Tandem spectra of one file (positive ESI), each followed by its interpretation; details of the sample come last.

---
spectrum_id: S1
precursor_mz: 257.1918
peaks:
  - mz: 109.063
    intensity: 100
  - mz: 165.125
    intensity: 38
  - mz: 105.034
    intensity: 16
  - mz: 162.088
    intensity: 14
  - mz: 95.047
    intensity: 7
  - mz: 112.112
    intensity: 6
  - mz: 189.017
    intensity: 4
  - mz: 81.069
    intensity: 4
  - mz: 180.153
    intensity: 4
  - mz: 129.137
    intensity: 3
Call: Tentative formulas, best first: C15H29OS+, score 0.32. Eluted at 307 s.

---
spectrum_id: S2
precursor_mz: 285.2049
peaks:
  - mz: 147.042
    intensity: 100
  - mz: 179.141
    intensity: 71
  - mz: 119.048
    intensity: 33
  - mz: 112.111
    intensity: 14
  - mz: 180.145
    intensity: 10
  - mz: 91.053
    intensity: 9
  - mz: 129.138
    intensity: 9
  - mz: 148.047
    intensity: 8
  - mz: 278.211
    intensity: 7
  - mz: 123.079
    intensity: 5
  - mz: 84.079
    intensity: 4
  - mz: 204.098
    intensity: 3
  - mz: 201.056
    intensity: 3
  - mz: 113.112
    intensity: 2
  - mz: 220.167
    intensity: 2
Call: Low-mass fragments fit 129.138 C7H17N2+, 112.111 C7H14N+. Eluted at 308 s.

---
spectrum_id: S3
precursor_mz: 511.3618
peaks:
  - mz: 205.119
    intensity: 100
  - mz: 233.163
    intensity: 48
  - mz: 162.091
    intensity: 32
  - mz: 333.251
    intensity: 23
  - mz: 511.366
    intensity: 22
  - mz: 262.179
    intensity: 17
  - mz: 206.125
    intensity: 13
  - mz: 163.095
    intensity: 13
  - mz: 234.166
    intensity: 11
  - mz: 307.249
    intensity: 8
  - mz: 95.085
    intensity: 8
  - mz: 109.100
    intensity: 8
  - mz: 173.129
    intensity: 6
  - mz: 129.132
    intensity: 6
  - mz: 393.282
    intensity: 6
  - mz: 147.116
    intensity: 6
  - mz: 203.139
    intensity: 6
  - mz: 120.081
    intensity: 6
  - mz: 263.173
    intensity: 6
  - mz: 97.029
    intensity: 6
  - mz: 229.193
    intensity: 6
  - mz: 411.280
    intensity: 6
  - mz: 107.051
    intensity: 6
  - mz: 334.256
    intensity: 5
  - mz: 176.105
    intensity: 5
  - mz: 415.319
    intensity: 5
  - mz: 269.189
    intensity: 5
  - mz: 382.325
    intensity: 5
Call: Low-mass fragments fit 147.116 C11H15+, 95.085 C7H11+. Eluted at 311 s.

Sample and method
Source given for the study: food metagenome
MS platform: maXis
Extract: ethanol-water
Material: food
Method: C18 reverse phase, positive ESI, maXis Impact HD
Data set: GFOP - Food - Plate1-26;28
Keywords: Food, Global FoodOmics, GFOP, Beverage
